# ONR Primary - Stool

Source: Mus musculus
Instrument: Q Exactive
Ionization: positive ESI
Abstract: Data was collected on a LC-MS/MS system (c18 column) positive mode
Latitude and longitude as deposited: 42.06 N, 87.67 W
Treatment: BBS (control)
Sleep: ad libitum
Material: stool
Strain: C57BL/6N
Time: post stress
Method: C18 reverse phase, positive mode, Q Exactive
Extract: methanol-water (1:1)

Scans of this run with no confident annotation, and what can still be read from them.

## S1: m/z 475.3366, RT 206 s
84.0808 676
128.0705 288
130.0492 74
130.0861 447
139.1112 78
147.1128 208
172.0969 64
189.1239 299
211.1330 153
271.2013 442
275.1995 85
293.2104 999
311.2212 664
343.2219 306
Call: Ion formula probably C24H47N2O7+.
Assigned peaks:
- m/z 343.2219 C17H31N2O5+ (C7H16O2 lost)
- m/z 311.2212 C18H31O4+ (C6H16N2O3 lost)
- m/z 271.2013 C14H27N2O3+
- m/z 211.1330 C12H19O3+
- m/z 189.1239 C8H17N2O3+
- m/z 172.0969 C8H14NO3+
- m/z 147.1128 C6H15N2O2+
- m/z 139.1112 C9H15O+
- m/z 130.0861 C6H12NO2+
- m/z 130.0492 C5H8NO3+
- m/z 128.0705 C6H10NO2+
- m/z 84.0808 C5H10N+

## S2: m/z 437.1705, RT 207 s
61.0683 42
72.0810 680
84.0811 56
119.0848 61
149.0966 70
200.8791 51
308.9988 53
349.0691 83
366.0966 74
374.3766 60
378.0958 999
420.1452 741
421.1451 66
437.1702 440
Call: Ion formula probably C24H25N2O6+.
Assigned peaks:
- m/z 437.1702 precursor
- m/z 420.1452 C24H22NO6+ (NH3 lost)
- m/z 378.0958 C21H16NO6+ (C3H9N lost)
- m/z 366.0966 C20H16NO6+ (C4H9N lost)
- m/z 349.0691 C20H13O6+ (C4H12N2 lost)
- m/z 149.0966 C10H13O+
- m/z 119.0848 C9H11+
- m/z 84.0811 C5H10N+
- m/z 72.0810 C4H10N+

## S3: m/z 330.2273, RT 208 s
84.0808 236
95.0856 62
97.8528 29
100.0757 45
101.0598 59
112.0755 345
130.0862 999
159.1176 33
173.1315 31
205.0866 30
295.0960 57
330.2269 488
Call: C17H32NO5+; most likely C17H31NO5 as [M+H]+. No structure assigned.
Assigned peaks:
- m/z 330.2269 precursor
- m/z 130.0862 C6H12NO2+
- m/z 112.0755 C6H10NO+
- m/z 101.0598 C5H9O2+
- m/z 100.0757 C5H10NO+
- m/z 95.0856 C7H11+
- m/z 84.0808 C5H10N+

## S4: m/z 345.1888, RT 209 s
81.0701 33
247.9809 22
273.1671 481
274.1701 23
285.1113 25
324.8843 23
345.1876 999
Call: C15H30NaO7+; most likely C15H30O7 as [M+Na]+. No structure assigned. This scan alone may not settle the call.
Assigned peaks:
- m/z 345.1876 precursor
- m/z 273.1671 C12H26NaO5+ (C3H4O2 lost)
- m/z 81.0701 C6H9+
Candidates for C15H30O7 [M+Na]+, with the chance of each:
- CC(O)COC(C)COC(C)COC(C)COCCC(=O)O 0.18
- CC(O)COC(C)COC(C)COC(C)COC(C)C(=O)O (in silico) 0.10
- CCCCOCCOCCOCCOCCOCCC(=O)O 0.06
- something else 0.66

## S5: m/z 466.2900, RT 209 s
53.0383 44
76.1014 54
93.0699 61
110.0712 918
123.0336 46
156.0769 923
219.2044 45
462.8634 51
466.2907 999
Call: Ion formula probably C24H40N3O6+. Likely class: Carboxylic acids and derivatives.
Assigned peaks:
- m/z 466.2907 precursor
- m/z 156.0769 C6H10N3O2+
- m/z 110.0712 C5H8N3+
- m/z 93.0699 C7H9+
- m/z 53.0383 C4H5+

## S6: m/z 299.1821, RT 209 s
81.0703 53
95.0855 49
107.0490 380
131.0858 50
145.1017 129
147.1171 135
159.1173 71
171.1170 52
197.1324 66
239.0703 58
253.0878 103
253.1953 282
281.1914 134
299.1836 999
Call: By mass alone: 171.1170 C13H15+, 147.1171 C11H15+, 131.0858 C10H11+, 95.0855 C7H11+, 81.0703 C6H9+.

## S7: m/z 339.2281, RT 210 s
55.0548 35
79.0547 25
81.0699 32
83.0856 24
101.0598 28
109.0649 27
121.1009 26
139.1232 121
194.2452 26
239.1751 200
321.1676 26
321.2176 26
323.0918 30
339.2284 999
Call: Ion formula probably C18H31N2O4+. This scan alone may not settle the call.
Assigned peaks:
- m/z 339.2284 precursor
- m/z 321.2176 C18H29N2O3+ (H2O lost)
- m/z 239.1751 C13H23N2O2+ (C5H8O2 lost)
- m/z 139.1232 C8H15N2+
- m/z 121.1009 C9H13+
- m/z 109.0649 C7H9O+
- m/z 101.0598 C5H9O2+
- m/z 83.0856 C6H11+
- m/z 81.0699 C6H9+
- m/z 79.0547 C6H7+
- m/z 55.0548 C4H7+

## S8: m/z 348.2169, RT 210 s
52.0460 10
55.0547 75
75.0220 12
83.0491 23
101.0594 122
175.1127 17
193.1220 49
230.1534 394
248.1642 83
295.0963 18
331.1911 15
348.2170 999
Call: Ion formula probably C20H30NO4+.
Assigned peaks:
- m/z 348.2170 precursor
- m/z 248.1642 C15H22NO2+ (C5H8O2 lost)
- m/z 230.1534 C15H20NO+ (C5H10O3 lost)
- m/z 193.1220 C12H17O2+ (C8H13NO2 lost)
- m/z 101.0594 C5H9O2+
- m/z 83.0491 C5H7O+
- m/z 55.0547 C4H7+
Candidates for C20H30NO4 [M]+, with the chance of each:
- O=C(O)CCCCCCCC=Cc1cccc[n+]1CCCCC(=O)O (in silico) 0.13
- O=C(O)CCCCCCCC=Cc1ccc[n+](CCCCC(=O)O)c1 (in silico) 0.04
- something else 0.83

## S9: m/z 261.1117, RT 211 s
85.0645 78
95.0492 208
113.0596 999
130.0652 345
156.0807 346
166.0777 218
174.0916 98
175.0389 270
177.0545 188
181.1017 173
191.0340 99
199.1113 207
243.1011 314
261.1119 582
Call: C15H17O4+; most likely C15H16O4 as [M+H]+. No structure assigned.
Assigned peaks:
- m/z 261.1119 precursor
- m/z 243.1011 C15H15O3+ (H2O lost)
- m/z 199.1113 C14H15O+ (CH2O3 lost)
- m/z 191.0340 C10H7O4+ (C5H10 lost)
- m/z 181.1017 C14H13+ (CH4O4 lost)
- m/z 177.0545 C10H9O3+ (C5H8O lost)
- m/z 175.0389 C10H7O3+ (C5H10O lost)
- m/z 166.0777 C13H10+•
- m/z 113.0596 C6H9O2+ (C9H8O2 lost)
- m/z 95.0492 C6H7O+ (C9H10O3 lost)
- m/z 85.0645 C5H9O+ (C10H8O3 lost)

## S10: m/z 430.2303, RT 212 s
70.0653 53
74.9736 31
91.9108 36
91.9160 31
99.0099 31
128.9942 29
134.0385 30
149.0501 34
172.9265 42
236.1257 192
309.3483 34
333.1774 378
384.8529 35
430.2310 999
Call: Ion formula probably C21H33N3NaO5+. This scan alone may not settle the call.
Assigned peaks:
- m/z 430.2310 precursor
- m/z 333.1774 C16H26N2NaO4+ (C5H7NO lost)
- m/z 236.1257 C11H19NNaO3+ (C10H14N2O2 lost)
- m/z 70.0653 C4H8N+

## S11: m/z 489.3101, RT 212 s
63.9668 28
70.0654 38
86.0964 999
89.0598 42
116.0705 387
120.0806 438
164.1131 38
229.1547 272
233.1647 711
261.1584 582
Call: Ranked ion formulas (unconfirmed): C31H41N2O3+ 0.78. If right, neutral C31H40N2O3, [M+H]+. Assuming C31H41N2O3+: fragments: 261.1584 C15H21N2O2+, 233.1647 C14H21N2O+, 229.1547 C11H21N2O3+, 120.0806 C8H10N+, 116.0705 C5H10NO2+, 86.0964 C5H12N+.

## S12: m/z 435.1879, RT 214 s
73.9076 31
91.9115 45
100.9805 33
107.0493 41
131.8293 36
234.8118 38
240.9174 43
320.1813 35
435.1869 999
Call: Ion formula probably C23H28N2NaO5+. This scan alone may not settle the call.

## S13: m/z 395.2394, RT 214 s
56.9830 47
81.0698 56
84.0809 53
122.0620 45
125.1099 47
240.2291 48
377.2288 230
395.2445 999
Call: Ranked ion formulas (unconfirmed): C17H35N2O8+ 0.08. Mass differences fit H2O to 377.2288. By mass alone: 84.0809 C5H10N+, 81.0698 C6H9+.

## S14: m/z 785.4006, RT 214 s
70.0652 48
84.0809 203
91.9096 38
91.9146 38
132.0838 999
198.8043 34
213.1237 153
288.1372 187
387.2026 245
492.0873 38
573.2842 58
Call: C38H57N8O8S+; most likely C38H56N8O8S as [M+H]+. No structure assigned.
Assigned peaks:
- m/z 132.0838 C6H14NS+
- m/z 84.0809 C5H10N+
- m/z 70.0652 C4H8N+
Candidates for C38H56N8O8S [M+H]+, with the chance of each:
- CSCCC(C(=O)NC(CCC(N)=O)C(=O)NC(C(=O)NC(Cc1c[nH]c2ccccc12)C(=O)N1CCCC1C(=O)N1CCCC1C(=O)O)C(C)C)N(C)C (in silico) 0.10
- something else 0.90

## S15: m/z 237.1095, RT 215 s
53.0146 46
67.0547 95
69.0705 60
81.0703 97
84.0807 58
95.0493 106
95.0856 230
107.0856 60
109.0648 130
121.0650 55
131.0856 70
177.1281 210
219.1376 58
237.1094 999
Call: By mass alone: 109.0648 C7H9O+, 107.0856 C8H11+, 95.0856 C7H11+, 95.0493 C6H7O+, 84.0807 C5H10N+, 81.0703 C6H9+, 67.0547 C5H7+.

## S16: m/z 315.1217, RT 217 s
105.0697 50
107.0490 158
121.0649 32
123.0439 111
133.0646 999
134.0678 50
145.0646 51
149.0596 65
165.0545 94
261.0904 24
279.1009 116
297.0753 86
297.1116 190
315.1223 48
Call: Tentatively 6-Hydroxyenterolactone, O=C1OCC(Cc2cccc(O)c2)C1Cc1cc(O)ccc1O or a related isomer (C18H18O5, [M+H]+). Likely class: Furanoid lignans.
Assigned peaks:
- m/z 315.1223 precursor
- m/z 297.1116 C18H17O4+ (H2O lost)
- m/z 279.1009 C18H15O3+ (2 H2O lost)
- m/z 165.0545 C9H9O3+ (C9H10O2 lost)
- m/z 149.0596 C9H9O2+ (C9H10O3 lost)
- m/z 145.0646 C10H9O+ (C8H10O4 lost)
- m/z 133.0646 C9H9O+ (C9H10O4 lost)
- m/z 123.0439 C7H7O2+ (C11H12O3 lost)
- m/z 107.0490 C7H7O+
- m/z 105.0697 C8H9+
Candidates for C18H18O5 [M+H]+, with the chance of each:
- 5-Hydroxyenterolactone, O=C1OCC(Cc2cccc(O)c2)C1Cc1cc(O)cc(O)c1 0.26
- 4'-Hydroxyenterolactone, O=C1OCC(Cc2ccc(O)c(O)c2)C1Cc1cccc(O)c1 0.10
- 4-Hydroxyenterolactone, O=C1OCC(Cc2cccc(O)c2)C1Cc1ccc(O)c(O)c1 0.08
- 6'-Hydroxyenterolactone, O=C1OCC(Cc2cc(O)ccc2O)C1Cc1cccc(O)c1 0.04
- 6-Hydroxyenterolactone, O=C1OCC(Cc2cccc(O)c2)C1Cc1cc(O)ccc1O 0.04
- something else 0.48

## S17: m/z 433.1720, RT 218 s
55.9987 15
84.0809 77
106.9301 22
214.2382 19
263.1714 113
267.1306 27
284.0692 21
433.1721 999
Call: Ion formula probably C23H26N2NaO5+.

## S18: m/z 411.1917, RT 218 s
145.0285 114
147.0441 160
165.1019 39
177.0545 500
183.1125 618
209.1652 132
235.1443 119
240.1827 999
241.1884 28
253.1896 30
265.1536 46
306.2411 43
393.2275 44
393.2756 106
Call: C23H27N2O5+; most likely C23H26N2O5 as [M+H]+. No structure assigned. Likely class: Cinnamic acids and derivatives.
Assigned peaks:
- m/z 265.1536 C14H21N2O3+ (C9H6O2 lost)
- m/z 235.1443 C13H19N2O2+ (C10H8O3 lost)
- m/z 209.1652 C12H21N2O+
- m/z 183.1125 C9H15N2O2+
- m/z 177.0545 C10H9O3+
- m/z 147.0441 C9H7O2+
- m/z 145.0285 C9H5O2+
Candidates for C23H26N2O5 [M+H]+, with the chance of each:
- COc1cc(C=CC(=O)NCCCCNC(=O)C=Cc2ccc(O)cc2)ccc1O 0.44
- Coumaroyl feruloylputrescine, COc1cc(C=CC(=O)N(CCCCN)C(=O)C=Cc2ccc(O)cc2)ccc1O 0.04
- something else 0.52

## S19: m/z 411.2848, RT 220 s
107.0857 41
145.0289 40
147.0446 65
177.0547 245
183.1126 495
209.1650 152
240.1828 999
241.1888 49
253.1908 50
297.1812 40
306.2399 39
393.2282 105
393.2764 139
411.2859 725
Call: Ion formula probably C22H39N2O5+. This scan alone may not settle the call.
Assigned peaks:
- m/z 411.2859 precursor
- m/z 253.1908 C14H25N2O2+ (C8H14O3 lost)
- m/z 209.1650 C12H21N2O+
- m/z 183.1126 C9H15N2O2+
- m/z 177.0547 C10H9O3+
- m/z 147.0446 C9H7O2+
- m/z 107.0857 C8H11+

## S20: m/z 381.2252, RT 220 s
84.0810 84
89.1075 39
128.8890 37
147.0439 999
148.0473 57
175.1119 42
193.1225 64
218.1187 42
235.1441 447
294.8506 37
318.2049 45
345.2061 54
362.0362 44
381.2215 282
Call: Ion formula probably C21H33O6+. This scan alone may not settle the call.
Assigned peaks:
- m/z 345.2061 C21H29O4+ (2 H2O lost)
- m/z 193.1225 C12H17O2+ (C9H16O4 lost)
- m/z 175.1119 C12H15O+
- m/z 147.0439 C9H7O2+

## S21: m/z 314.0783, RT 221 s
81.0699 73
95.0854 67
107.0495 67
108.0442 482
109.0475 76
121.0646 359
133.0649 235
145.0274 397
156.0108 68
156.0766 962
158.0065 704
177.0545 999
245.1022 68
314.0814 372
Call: By mass alone: 156.0766 C6H10N3O2+, 121.0646 C8H9O+, 108.0442 C6H6NO+, 107.0495 C7H7O+, 95.0854 C7H11+, 81.0699 C6H9+.

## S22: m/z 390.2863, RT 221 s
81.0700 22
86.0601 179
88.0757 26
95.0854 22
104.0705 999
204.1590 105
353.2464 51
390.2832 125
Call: By mass alone: 104.0705 C4H10NO2+, 86.0601 C4H8NO+.

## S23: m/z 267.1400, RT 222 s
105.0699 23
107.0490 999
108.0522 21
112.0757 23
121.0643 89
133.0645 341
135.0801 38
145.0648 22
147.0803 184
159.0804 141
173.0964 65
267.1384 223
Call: Ion formula probably C18H19O2+.
Assigned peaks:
- m/z 267.1384 precursor
- m/z 173.0964 C12H13O+ (C6H6O lost)
- m/z 159.0804 C11H11O+ (C7H8O lost)
- m/z 147.0803 C10H11O+ (C8H8O lost)
- m/z 133.0645 C9H9O+ (C9H10O lost)
- m/z 121.0643 C8H9O+ (C10H10O lost)
- m/z 107.0490 C7H7O+ (C11H12O lost)
Candidates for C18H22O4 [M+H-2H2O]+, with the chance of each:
- Enterodiol, OCC(Cc1cccc(O)c1)C(CO)Cc1cccc(O)c1 0.20
- something else 0.80

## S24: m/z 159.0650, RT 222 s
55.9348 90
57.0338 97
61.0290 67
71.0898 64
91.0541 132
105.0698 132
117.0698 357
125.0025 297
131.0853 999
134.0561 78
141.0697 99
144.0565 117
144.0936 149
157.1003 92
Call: Ion formula probably C7H11O4+. This scan alone may not settle the call.

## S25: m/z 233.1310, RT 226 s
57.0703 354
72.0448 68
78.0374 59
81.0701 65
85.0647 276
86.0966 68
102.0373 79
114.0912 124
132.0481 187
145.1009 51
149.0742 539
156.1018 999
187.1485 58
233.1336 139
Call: C10H21N2O2S+; most likely C10H20N2O2S as [M+H]+. No structure assigned. Likely class: Carboxylic acids and derivatives. This scan alone may not settle the call.
Assigned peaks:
- m/z 233.1336 precursor
- m/z 156.1018 C8H14NO2+ (C2H7NS lost)
- m/z 149.0742 C5H13N2OS+ (C5H8O lost)
- m/z 132.0481 C5H10NOS+ (C5H11NO lost)
- m/z 114.0912 C6H12NO+ (C4H9NOS lost)
- m/z 102.0373 C4H8NS+ (C6H13NO2 lost)
- m/z 86.0966 C5H12N+ (C5H9NO2S lost)
- m/z 85.0647 C5H9O+ (C5H12N2OS lost)
- m/z 81.0701 C6H9+ (C4H12N2O2S lost)
- m/z 78.0374 C2H8NS+ (C8H13NO2 lost)
- m/z 72.0448 C3H6NO+ (C7H15NOS lost)
- m/z 57.0703 C4H9+ (C6H12N2O2S lost)
Candidates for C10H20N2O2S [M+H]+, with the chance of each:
- CCC(C)C(=O)NCCC(=O)NCCS (in silico) 0.12
- something else 0.88

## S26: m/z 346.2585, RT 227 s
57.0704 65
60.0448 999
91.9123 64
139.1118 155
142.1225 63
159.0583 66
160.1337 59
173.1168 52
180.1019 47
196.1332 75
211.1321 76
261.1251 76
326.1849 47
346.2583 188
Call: C18H36NO5+; most likely C18H35NO5 as [M+H]+. No structure assigned. This scan alone may not settle the call.
Assigned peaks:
- m/z 346.2583 precursor
- m/z 180.1019 C10H14NO2+ (C8H22O3 lost)
- m/z 173.1168 C9H17O3+ (C9H19NO2 lost)
- m/z 160.1337 C8H18NO2+ (C10H18O3 lost)
- m/z 142.1225 C8H16NO+
- m/z 139.1118 C9H15O+
- m/z 60.0448 C2H6NO+
- m/z 57.0704 C4H9+

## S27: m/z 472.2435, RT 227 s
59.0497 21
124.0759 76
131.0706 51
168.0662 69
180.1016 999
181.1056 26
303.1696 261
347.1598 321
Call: Ion formula probably C25H34N3O6+. This ion alone may not settle the call.
Assigned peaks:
- m/z 347.1598 C18H23N2O5+ (C7H11NO lost)
- m/z 303.1696 C17H23N2O3+ (C8H11NO3 lost)
- m/z 180.1016 C10H14NO2+
- m/z 168.0662 C8H10NO3+
- m/z 131.0706 C6H11O3+
- m/z 124.0759 C7H10NO+

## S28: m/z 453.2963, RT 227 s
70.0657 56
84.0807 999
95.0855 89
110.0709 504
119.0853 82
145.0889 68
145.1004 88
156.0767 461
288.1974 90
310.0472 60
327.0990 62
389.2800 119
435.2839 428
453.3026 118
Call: Ranked ion formulas (unconfirmed): C25H37N6O2+ 0.11. Mass differences fit CH2O2 + H2O to 389.2800. By mass alone: 156.0767 C6H10N3O2+, 145.1004 C11H13+, 119.0853 C9H11+, 110.0709 C5H8N3+, 95.0855 C7H11+, 84.0807 C5H10N+, 70.0657 C4H8N+.

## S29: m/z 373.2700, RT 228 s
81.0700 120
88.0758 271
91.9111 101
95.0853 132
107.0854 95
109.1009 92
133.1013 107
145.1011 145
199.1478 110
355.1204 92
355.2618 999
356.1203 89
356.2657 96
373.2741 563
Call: By mass alone: 145.1011 C11H13+, 133.1013 C10H13+, 109.1009 C8H13+, 107.0854 C8H11+, 95.0853 C7H11+, 88.0758 C4H10NO+, 81.0700 C6H9+.
